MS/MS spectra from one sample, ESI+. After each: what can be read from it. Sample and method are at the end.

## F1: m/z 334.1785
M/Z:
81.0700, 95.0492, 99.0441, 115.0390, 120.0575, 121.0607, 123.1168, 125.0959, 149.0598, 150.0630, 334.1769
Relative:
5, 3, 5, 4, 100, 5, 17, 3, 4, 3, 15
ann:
C6H9+, -, C5H7O2+, C5H7O3+, C5H11ClN+, -, C9H15+, -, C9H9O2+, -, C16H29ClNO4+ (precursor)
Assignment: Best ion formula, uncertain: C16H29ClNO4+. This scan alone may not settle the call. RT = 2.0 min

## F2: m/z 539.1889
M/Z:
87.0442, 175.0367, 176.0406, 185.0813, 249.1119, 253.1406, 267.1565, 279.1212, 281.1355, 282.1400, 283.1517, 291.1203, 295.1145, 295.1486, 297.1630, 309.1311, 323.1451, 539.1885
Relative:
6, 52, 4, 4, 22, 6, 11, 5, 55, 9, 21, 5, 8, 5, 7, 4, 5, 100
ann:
C4H7O2+, C8H8NaO3+, -, C9H13O4+, C14H17O4+, C12H22NaO4+, C13H24NaO4+, C13H20NaO5+, C13H22NaO5+, -, C13H24NaO5+, C14H20NaO5+, C13H20NaO6+, C23H19+, -, C14H22NaO6+, C15H24NaO6+, C27H32NaO10+ (precursor)
Assignment: Ion C27H32NaO10+, likely [M+Na]+ of C27H32O10; structure open. Another ion of the same compound would help confirm this. RT = 2.0 min

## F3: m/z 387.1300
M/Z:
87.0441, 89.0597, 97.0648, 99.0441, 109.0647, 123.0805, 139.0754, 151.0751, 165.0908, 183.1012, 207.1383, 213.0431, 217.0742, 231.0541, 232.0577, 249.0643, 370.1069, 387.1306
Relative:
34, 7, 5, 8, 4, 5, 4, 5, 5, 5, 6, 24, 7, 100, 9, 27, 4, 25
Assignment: Small ions: 99.0441 C5H7O2+, 89.0597 C4H9O2+, 87.0441 C4H7O2+. RT = 2.0 min

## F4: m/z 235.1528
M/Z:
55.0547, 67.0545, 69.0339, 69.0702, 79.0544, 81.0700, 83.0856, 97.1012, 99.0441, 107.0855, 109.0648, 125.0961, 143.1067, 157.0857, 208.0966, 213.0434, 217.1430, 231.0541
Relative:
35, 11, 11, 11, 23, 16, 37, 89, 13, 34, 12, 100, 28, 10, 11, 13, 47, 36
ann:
C4H7+, C5H7+, C4H5O+, C5H9+, C6H7+, C6H9+, C6H11+, C7H13+, C5H7O2+, C8H11+, C7H9O+, C8H13O+, C8H15O2+ (C3H8O3 lost), C8H13O3+ (C3H10O2 lost), -, -, C11H21O4+ (H2O lost), -
Assignment: Tentatively the lipid MG 8:0;O (C11H22O5, [M+H]+). RT = 2.0 min

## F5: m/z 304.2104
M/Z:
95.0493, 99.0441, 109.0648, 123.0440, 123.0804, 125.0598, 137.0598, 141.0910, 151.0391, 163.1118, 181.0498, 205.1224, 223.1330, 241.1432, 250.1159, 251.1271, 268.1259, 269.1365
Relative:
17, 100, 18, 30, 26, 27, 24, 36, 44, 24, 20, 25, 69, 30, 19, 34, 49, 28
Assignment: Small ions: 99.0441 C5H7O2+, 95.0493 C6H7O+. RT = 2.0 min

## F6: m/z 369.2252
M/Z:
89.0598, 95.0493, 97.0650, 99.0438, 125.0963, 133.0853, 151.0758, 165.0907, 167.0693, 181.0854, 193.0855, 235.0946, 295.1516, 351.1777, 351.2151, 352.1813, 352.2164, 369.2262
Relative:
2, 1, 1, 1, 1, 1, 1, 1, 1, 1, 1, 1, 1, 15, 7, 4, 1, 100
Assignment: Best ion formula, uncertain: C20H33O6+. This scan alone may not settle the call. RT = 1.9 min

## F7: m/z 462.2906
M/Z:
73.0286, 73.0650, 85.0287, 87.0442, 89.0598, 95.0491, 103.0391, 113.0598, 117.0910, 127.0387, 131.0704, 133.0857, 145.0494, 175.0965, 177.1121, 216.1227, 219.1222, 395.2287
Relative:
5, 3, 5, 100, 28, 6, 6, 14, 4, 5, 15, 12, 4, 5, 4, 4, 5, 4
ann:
C3H5O2+, -, C4H5O2+, C4H7O2+, C4H9O2+, C6H7O+, C4H7O3+, C6H9O2+, -, C6H7O3+, C6H11O3+, C6H13O3+, -, C8H15O4+, C8H17O4+, C10H18NO4+, C10H19O5+, -
Assignment: Ion C19H44NO11+, likely [M+NH4]+ of C19H40O11; structure open. RT = 2.0 min.
Possible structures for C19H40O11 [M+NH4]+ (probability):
- COC(O)COCCOCCOCCOCCOCCOCCOCCOCCO: 0.18
- OCCOCCOCCOCCOCCOCCOCCOCCOCCOCO: 0.05
- none of these: 0.77

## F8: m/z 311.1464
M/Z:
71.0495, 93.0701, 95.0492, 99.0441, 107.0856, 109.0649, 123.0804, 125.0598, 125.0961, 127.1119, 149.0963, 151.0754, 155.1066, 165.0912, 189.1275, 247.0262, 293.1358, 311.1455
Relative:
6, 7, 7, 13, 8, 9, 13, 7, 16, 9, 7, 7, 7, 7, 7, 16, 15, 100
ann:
C4H7O+, C7H9+, C6H7O+, C5H7O2+, C8H11+, C7H9O+, C8H11O+, C7H9O2+, C8H13O+, C8H15O+, C10H13O+, C9H11O2+, C9H15O2+, C10H13O2+, C13H17O+, -, C14H22NaO5+ (H2O lost), C14H24NaO6+ (precursor)
Assignment: Ion C14H24NaO6+, likely [M+Na]+ of C14H24O6; structure open. RT = 2.0 min

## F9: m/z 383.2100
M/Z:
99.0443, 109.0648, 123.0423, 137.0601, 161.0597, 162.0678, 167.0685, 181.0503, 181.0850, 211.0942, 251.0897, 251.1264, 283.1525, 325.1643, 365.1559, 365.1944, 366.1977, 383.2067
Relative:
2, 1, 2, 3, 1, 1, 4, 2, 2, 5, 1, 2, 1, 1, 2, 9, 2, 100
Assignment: Small ions: 109.0648 C7H9O+, 99.0443 C5H7O2+. RT = 2.0 min

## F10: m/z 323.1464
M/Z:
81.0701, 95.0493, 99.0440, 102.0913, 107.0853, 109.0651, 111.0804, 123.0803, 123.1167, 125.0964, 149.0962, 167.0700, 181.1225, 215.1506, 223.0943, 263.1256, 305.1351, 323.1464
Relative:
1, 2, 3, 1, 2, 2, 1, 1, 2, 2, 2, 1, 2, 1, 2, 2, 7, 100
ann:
C6H9+, C6H7O+, C5H7O2+, -, C8H11+, C7H9O+, C7H11O+, C8H11O+, C9H15+, C8H13O+, C10H13O+, C9H11O3+, C11H17O2+, -, C10H16NaO4+, C13H20NaO4+ (C2H4O2 lost), C15H22NaO5+ (H2O lost), C15H24NaO6+ (precursor)
Assignment: Best ion formula, uncertain: C15H24NaO6+. RT = 2.0 min

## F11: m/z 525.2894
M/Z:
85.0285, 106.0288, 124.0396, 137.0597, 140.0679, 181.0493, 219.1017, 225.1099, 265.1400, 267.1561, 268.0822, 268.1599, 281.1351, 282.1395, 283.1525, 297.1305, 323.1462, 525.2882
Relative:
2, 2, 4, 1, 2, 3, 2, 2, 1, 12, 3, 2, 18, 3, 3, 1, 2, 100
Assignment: Best ion formula, uncertain: C24H45O12+. This scan alone may not settle the call. RT = 2.0 min

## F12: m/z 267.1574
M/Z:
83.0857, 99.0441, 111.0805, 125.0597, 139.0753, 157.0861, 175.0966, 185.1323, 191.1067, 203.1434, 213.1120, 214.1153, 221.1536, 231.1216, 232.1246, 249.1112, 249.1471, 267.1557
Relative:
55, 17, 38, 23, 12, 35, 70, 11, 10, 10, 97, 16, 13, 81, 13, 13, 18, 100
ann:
C6H11+, C5H7O2+, C7H11O+, C7H9O2+, C8H11O2+, C8H13O3+, C8H15O4+ (C5H9Na lost), -, -, -, -, -, -, -, -, -, C13H22NaO3+ (H2O lost), C13H24NaO4+ (precursor)
Assignment: Ion C13H24NaO4+, likely [M+Na]+ of C13H24O4; structure open. RT = 2.0 min

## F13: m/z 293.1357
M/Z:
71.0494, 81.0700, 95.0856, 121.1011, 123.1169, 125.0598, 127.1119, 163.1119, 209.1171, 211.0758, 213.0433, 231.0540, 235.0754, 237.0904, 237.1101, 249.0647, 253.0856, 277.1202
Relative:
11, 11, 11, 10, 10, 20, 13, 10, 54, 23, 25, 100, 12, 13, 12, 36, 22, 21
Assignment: Best ion formula, uncertain: C14H22NaO5+. Another ion of the same compound would help confirm this. Much of the strong signal is not assigned to this ion. RT = 2.0 min

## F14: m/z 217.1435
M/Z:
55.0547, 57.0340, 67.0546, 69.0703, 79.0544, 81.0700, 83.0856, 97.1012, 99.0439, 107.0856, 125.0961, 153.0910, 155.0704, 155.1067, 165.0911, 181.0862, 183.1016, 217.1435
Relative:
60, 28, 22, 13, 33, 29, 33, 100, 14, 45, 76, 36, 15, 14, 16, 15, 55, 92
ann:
C4H7+, C3H5O+, C5H7+, C5H9+, C6H7+, C6H9+, C6H11+, C7H13+, C5H7O2+, C8H11+, C8H13O+ (C3H8O3 lost), C9H13O2+ (C2H8O2 lost), C8H11O3+ (C3H10O lost), C9H15O2+ (C2H6O2 lost), C10H13O2+ (CH8O2 lost), -, C10H15O3+ (CH6O lost), C11H21O4+ (precursor)
Assignment: Tentatively the lipid MG 8:0;O (C11H22O5, [M+H-H2O]+). RT = 1.9 min

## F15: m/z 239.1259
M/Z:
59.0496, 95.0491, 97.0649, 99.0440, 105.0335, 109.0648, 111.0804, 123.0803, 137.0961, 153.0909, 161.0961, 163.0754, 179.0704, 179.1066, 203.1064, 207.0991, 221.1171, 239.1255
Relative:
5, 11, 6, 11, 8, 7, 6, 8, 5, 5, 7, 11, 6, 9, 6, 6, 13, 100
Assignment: Mass differences fit CH4O to 207.0991. Small ions: 97.0649 C6H9O+, 59.0496 C3H7O+. RT = 2.0 min

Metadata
Sample origin: Homo sapiens
MS platform: Q Exactive
Material: arm skin swab
Extract: ethanol-water (9:1)
Time: day 1
Method: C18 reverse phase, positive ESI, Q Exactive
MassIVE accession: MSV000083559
